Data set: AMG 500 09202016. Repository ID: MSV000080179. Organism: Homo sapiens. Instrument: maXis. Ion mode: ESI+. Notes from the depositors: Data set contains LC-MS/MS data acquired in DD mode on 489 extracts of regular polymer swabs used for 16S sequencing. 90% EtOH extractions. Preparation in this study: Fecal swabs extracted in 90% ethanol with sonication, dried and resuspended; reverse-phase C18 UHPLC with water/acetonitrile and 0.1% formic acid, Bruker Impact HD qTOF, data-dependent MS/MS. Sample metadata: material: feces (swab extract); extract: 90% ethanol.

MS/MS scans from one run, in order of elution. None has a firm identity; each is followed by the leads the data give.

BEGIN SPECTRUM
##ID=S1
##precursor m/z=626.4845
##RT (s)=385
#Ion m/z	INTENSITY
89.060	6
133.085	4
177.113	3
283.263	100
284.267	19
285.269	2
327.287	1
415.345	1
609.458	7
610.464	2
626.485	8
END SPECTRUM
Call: Tentatively CCCCCCCCCCCCCCCC(=O)OCCOCCOCCOCCOCCOCCOCCOCCO or a related isomer (C32H64O10, [M+NH4]+). Likely class: Fatty Acyls. Estimated probability 0.69.
Fragment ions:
89.060 C4H9O2+
283.263 C18H35O2+
609.458 C32H65O10+ (NH3 lost)
626.485 C32H68NO10+ (precursor)
Chance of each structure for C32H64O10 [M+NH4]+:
CCCCCCCCCCCCCCCC(=O)OCCOCCOCCOCCOCCOCCOCCOCCO (0.69)
something else (0.31)

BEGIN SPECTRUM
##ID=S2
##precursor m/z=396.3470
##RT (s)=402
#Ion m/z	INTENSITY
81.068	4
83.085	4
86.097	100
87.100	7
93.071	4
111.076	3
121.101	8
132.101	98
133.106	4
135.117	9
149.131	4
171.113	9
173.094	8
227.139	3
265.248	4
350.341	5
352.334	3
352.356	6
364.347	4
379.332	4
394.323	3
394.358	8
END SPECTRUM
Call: Likely formula C24H45NO3 ([M+H]+, ion C24H46NO3+). Likely class: Carboxylic acids and derivatives. A better scan would help confirm this. Estimated probability 0.92.
Fragment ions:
83.085 C6H11+
86.097 C5H12N+
121.101 C9H13+
132.101 C6H14NO2+
135.117 C10H15+
350.341 C23H44NO+ (CH2O2 lost)
352.356 C23H46NO+ (CO2 lost)

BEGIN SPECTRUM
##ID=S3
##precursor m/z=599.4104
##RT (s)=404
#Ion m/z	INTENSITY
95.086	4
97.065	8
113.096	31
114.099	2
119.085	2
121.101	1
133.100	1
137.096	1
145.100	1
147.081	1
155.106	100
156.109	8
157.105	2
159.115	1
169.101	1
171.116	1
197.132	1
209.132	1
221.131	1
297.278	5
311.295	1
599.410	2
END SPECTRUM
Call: Ion formula probably C40H55O4+. Estimated probability 0.67.
Fragment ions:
97.065 C6H9O+
113.096 C7H13O+
155.106 C9H15O2+
297.278 C19H37O2+
599.410 C40H55O4+ (precursor)

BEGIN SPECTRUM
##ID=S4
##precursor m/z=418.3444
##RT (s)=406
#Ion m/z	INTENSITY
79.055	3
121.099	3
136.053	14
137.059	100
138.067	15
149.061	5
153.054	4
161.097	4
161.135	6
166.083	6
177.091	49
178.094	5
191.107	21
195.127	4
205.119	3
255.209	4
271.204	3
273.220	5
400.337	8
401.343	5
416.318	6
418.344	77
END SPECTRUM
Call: Formula candidates: C23H49NO3P+, score 0.41.

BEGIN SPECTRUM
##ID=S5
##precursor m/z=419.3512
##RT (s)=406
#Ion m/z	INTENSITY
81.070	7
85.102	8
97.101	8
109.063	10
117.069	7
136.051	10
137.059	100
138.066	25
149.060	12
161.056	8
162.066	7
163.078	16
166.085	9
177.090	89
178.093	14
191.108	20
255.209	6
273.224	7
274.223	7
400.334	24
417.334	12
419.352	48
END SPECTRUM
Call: Ion formula probably C27H47O3+. A better scan would help confirm this. Estimated probability 0.65.
Fragment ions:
81.070 C6H9+
97.101 C7H13+
117.069 C9H9+
136.051 C8H8O2+•
137.059 C8H9O2+
149.060 C9H9O2+
177.090 C11H13O2+
400.334 C27H44O2+•
419.352 C27H47O3+ (precursor)
Chance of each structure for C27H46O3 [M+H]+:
Cc1cc(O)cc2c1OC(C)(CCCC(C)CCCC(C)CCCC(C)CO)CC2 (0.19)
something else (0.81)

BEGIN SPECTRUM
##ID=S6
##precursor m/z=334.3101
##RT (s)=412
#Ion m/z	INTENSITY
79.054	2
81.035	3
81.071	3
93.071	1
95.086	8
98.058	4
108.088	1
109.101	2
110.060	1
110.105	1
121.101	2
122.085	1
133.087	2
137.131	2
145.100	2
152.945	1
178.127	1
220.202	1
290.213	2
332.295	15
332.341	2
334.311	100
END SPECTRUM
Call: Ion formula probably C22H40NO+.

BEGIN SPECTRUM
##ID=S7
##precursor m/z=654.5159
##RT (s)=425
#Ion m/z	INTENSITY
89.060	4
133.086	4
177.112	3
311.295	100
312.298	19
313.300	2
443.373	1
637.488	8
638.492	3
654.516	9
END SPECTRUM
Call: Likely CCCCCCCCCCCCCCCCCC(=O)OCCOCCOCCOCCOCCOCCOCCOCCO or a close isomer (C34H68O10, [M+NH4]+). Likely class: Fatty Acyls. Estimated probability 0.73.
Fragment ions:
311.295 C20H39O2+
637.488 C34H69O10+ (NH3 lost)
654.516 C34H72NO10+ (precursor)
Chance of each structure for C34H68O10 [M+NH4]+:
CCCCCCCCCCCCCCCCCC(=O)OCCOCCOCCOCCOCCOCCOCCOCCO (0.73)
something else (0.27)

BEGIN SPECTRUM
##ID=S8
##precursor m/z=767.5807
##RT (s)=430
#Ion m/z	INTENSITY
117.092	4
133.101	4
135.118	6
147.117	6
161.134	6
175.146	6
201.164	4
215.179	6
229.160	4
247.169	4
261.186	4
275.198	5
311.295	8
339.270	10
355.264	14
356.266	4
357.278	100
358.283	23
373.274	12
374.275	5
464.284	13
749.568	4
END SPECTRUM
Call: Tentatively CC(CCC(=O)OC1CCC2(C)C(CCC3C2CC(O)C2(C)C(C(C)CCC(=O)O)CCC32)C1)C1CCC2C3CCC4CC(O)CCC4(C)C3CC(O)C12C or a related isomer (C48H78O7, [M+H]+). Likely class: Steroids and steroid derivatives. Estimated probability 0.52.
Fragment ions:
133.101 C10H13+
147.117 C11H15+
215.179 C16H23+
311.295 C20H39O2+
355.264 C24H35O2+
357.278 C24H37O2+
373.274 C24H37O3+
Chance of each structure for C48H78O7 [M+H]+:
CC(CCC(=O)OC1CCC2(C)C(C1)CC(O)C1C2CCC2(C)C(C(C)CCC(=O)O)CCC12)C1CCC2C3C(O)CC4CC(O)CCC4(C)C3CCC12C (0.12)
CC(CCC(=O)OC1CCC2(C)C(CCC3C2CC(O)C2(C)C(C(C)CCC(=O)O)CCC32)C1)C1CCC2C3CCC4CC(O)CCC4(C)C3CC(O)C12C (0.08)
CC(CCC(=O)O)C1CCC2C3C(O)CC4CC(OC(=O)CCC(C)C5CCC6C7CCC8CC(O)CCC8(C)C7CC(O)C56C)CCC4(C)C3CCC12C (0.03)
CC(CCC(=O)OC1CCC2(C)C(C1)CC(O)C1C2CCC2(C)C(C(C)CCC(=O)O)CCC12)C1CCC2C3CC(O)C4CC(O)CCC4(C)C3CCC12C (0.03)
CC(CCC(=O)OC1CC2CC(O)CCC2(C)C2CCC3(C)C(C(C)CCC(=O)O)CCC3C12)C1CCC2C3C(O)CC4CC(O)CCC4(C)C3CCC12C (0.03)
something else (0.71)

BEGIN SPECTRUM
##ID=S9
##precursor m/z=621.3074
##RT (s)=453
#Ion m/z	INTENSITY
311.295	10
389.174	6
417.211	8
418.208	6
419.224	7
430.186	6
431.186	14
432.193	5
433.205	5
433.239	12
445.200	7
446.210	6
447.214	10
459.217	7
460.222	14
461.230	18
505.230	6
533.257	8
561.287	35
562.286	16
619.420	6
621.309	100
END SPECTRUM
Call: Likely formula C37H40N4O5 ([M+H]+, ion C37H41N4O5+). Likely class: Tetrapyrroles and derivatives. Estimated probability 0.81.
Fragment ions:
389.174 C25H25O4+
432.193 C25H26N3O4+
433.239 C29H29N4+
445.200 C28H29O5+
447.214 C26H29N3O4+•
460.222 C27H30N3O4+
461.230 C27H31N3O4+•
561.287 C35H37N4O3+ (C2H4O2 lost)
621.309 C37H41N4O5+ (precursor)
Chance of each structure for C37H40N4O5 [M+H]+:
C=Cc1c(C)c2cc3nc(c4c5[nH]c(cc6nc(cc1[nH]2)C(C)=C6CC)c(C)c5C(=C)C4(O)C(=O)OC)C(CCC(=O)OCC)C3 (0.31)
something else (0.69)

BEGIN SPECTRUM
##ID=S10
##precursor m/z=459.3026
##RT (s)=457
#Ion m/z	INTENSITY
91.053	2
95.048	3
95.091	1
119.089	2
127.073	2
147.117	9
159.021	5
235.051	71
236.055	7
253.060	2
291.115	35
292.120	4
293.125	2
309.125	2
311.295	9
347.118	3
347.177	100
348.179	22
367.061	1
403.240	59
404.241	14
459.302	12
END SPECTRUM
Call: Likely formula C28H43O3P ([M+H]+, ion C28H44O3P+). Likely class: Benzene and substituted derivatives. Estimated probability 0.89.
Fragment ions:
147.117 C11H15+
159.021 C6H8O3P+
235.051 C12H12O3P+
291.115 C16H20O3P+
347.177 C20H28O3P+
403.240 C24H36O3P+ (C4H8 lost)
459.302 C28H44O3P+ (precursor)
Chance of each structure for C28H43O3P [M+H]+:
bis(2,4-ditert-butylphenyl) hydrogen phosphite, CC(C)(C)c1ccc(OP(O)Oc2ccc(C(C)(C)C)cc2C(C)(C)C)c(C(C)(C)C)c1 (0.49)
bis(3,5-ditert-butylphenyl) hydrogen phosphite, CC(C)(C)c1cc(OP(O)Oc2cc(C(C)(C)C)cc(C(C)(C)C)c2)cc(C(C)(C)C)c1 (0.03)
bis(3,4-ditert-butylphenyl) hydrogen phosphite, CC(C)(C)c1ccc(OP(O)Oc2ccc(C(C)(C)C)c(C(C)(C)C)c2)cc1C(C)(C)C (0.03)
something else (0.45)

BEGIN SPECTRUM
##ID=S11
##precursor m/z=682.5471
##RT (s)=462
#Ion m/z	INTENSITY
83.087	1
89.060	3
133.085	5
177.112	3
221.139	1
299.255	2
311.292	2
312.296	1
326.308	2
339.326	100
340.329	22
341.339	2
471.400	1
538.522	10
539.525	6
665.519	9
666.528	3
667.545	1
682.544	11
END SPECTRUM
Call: Likely formula C36H72O10 ([M+NH4]+, ion C36H76NO10+). Estimated probability 0.87.
Fragment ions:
339.326 C22H43O2+
665.519 C36H73O10+ (NH3 lost)
682.544 C36H76NO10+ (precursor)
Chance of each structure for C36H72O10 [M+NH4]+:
CCCCCCCCCCCCCCCCCCCC(=O)OCCOCCOCCOCCOCCOCCOCCOCCO (in silico) (0.18)
CCCCCCCCC=CCCCCCCCCOCCOCCOCCOCCOCCOCCOCCOCCOCCO (0.05)
something else (0.77)

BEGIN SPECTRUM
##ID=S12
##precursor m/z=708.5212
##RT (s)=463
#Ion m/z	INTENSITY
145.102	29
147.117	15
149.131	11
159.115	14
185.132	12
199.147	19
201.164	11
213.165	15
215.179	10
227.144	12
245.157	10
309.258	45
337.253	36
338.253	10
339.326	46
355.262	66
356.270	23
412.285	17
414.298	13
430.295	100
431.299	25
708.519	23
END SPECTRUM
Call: By mass alone: 147.117 C11H15+, 145.102 C11H13+.

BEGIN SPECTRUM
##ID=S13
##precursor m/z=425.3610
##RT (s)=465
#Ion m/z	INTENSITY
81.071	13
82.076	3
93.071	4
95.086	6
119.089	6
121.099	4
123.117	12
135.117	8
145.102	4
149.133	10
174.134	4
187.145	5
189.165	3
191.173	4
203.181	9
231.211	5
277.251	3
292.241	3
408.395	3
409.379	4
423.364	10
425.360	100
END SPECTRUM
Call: By mass alone: 149.133 C11H17+, 135.117 C10H15+, 123.117 C9H15+, 95.086 C7H11+.

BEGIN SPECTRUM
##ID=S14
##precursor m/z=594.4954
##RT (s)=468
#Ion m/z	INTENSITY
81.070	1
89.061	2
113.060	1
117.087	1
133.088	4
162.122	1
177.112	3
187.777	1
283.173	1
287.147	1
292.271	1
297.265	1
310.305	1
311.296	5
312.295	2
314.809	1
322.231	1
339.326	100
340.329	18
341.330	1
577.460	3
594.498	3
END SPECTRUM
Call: Likely formula C32H64O8 ([M+NH4]+, ion C32H68NO8+). Some main peaks are unassigned, so the spectrum may be mixed.

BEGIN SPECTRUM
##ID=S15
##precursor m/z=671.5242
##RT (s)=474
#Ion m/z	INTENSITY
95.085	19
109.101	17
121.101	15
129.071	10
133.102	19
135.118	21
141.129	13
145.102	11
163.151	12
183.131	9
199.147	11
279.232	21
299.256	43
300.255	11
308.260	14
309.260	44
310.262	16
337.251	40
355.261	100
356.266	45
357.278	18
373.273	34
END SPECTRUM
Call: By mass alone: 121.101 C9H13+, 109.101 C8H13+, 95.085 C7H11+.

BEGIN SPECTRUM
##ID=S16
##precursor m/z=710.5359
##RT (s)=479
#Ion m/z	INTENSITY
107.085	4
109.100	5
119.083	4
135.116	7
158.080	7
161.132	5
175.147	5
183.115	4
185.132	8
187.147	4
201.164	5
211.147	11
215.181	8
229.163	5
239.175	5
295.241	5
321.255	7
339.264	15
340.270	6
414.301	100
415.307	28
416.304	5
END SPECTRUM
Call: Ion formula probably C44H72NO6+. Estimated probability 0.53.
Fragment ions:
107.085 C8H11+
109.100 C8H13+
135.116 C10H15+
158.080 C7H12NO3+
161.132 C12H17+
175.147 C13H19+
185.132 C14H17+
187.147 C14H19+
201.164 C15H21+
295.241 C22H31+
414.301 C26H40NO3+
Chance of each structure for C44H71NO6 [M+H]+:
CCC=CCC=CCC=CCCCCCCCC(=O)OC1CCC2(C)C(CCC3C2CC(O)C2(C)C(C(C)CCC(=O)NCC(=O)O)CCC32)C1 (0.14)
something else (0.86)

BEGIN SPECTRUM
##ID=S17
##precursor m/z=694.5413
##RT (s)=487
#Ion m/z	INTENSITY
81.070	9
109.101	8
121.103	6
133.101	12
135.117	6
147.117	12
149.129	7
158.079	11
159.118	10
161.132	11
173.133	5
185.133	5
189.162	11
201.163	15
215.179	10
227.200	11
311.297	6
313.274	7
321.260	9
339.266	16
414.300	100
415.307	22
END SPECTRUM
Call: Ion formula probably C44H72NO5+. A better scan would help confirm this. Estimated probability 0.87.
Fragment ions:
81.070 C6H9+
109.101 C8H13+
133.101 C10H13+
135.117 C10H15+
147.117 C11H15+
159.118 C12H15+
161.132 C12H17+
173.133 C13H17+
185.133 C14H17+
201.163 C15H21+
215.179 C16H23+
227.200 C14H27O2+
313.274 C19H37O3+
414.300 C26H40NO3+
415.307 C26H41NO3+•

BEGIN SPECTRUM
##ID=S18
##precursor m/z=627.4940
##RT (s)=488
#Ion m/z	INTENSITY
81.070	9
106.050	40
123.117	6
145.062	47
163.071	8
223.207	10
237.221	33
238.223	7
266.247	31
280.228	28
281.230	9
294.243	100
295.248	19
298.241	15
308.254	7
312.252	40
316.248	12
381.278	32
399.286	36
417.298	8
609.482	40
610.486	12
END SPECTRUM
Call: Likely formula C35H66N2O7 ([M+H]+, ion C35H67N2O7+). Likely class: Carboxylic acids and derivatives. Estimated probability 0.98.
Fragment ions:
81.070 C6H9+
106.050 C3H8NO3+
123.117 C9H15+
163.071 C5H11N2O4+
237.221 C16H29O+
266.247 C17H32NO+
294.243 C18H32NO2+
298.241 C20H30N2+•
312.252 C18H34NO3+
316.248 C17H34NO4+
399.286 C21H39N2O5+
609.482 C35H65N2O6+ (H2O lost)
Chance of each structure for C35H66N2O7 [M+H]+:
CCCCCCCCCCCCCCC(=O)OC(CCCCCCC)CCCCCCC(=O)NCC(=O)NC(CO)C(=O)O (0.07)
NAGlySer 14:0/16:0, CCCCCCCCCCCCCC(=O)OC(CCCCCCCC)CCCCCCC(=O)NCC(=O)NC(CO)C(=O)O (0.03)
CC(C)CCCCCCCCCCC(=O)OC(CCCCCCCCCCC(C)C)CC(=O)NCC(=O)NC(CO)C(=O)O (in silico) (0.03)
something else (0.87)

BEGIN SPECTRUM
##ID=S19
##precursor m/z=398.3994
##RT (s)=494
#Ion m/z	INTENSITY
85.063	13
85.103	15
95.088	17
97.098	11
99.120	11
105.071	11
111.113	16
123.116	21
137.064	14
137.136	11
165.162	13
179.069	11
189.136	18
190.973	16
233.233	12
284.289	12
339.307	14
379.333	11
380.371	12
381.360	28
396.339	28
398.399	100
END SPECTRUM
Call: Ion formula probably C25H52NO2+.

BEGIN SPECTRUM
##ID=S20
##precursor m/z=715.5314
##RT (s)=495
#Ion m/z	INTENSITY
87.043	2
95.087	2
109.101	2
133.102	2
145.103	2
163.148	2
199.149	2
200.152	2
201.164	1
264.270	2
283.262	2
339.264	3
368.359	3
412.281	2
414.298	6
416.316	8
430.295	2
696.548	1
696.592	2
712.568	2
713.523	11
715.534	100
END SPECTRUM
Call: Ion formula probably C38H76NaO10+. Another ion of the same compound would help confirm this.

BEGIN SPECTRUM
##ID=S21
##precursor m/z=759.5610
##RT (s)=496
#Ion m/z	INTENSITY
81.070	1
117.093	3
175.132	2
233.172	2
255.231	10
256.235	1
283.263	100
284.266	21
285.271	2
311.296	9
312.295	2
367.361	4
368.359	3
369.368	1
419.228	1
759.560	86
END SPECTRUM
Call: Likely formula C40H80O11 ([M+Na]+, ion C40H80NaO11+). Another ion of the same compound would help confirm this. Estimated probability 0.77.
Fragment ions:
255.231 C16H31O2+
283.263 C18H35O2+
759.560 C40H80NaO11+ (precursor)

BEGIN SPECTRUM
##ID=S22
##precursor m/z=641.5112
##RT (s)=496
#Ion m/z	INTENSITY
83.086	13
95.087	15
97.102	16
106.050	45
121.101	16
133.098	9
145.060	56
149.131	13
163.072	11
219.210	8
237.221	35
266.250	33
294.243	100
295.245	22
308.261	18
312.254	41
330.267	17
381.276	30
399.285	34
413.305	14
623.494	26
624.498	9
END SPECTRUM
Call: Likely formula C36H68N2O7 ([M+H]+, ion C36H69N2O7+). Likely class: Carboxylic acids and derivatives. Estimated probability 0.98.
Fragment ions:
83.086 C6H11+
97.102 C7H13+
106.050 C3H8NO3+
121.101 C9H13+
133.098 C5H13N2O2+
145.060 C5H9N2O3+
163.072 C5H11N2O4+
219.210 C16H27+
237.221 C16H29O+
294.243 C18H32NO2+
312.254 C18H34NO3+
330.267 C21H34N2O+•
381.276 C21H37N2O4+
399.285 C21H39N2O5+
Chance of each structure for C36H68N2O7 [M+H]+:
CC(C)CCCCCCCCCCCC(=O)OC(CCCCCCCCCCC(C)C)CC(=O)NCC(=O)NC(CO)C(=O)O (0.13)
NAGlySer 15:0/16:0, CCCCCCCCCCCCCCC(=O)OC(CCCCCCCC)CCCCCCC(=O)NCC(=O)NC(CO)C(=O)O (0.11)
Topostin D (D640), CCCCCCCCCCCCCC(CC(=O)NCC(=O)NC(CO)C(=O)O)OC(=O)CCCCCCCCCCCC(C)C (0.09)
something else (0.67)
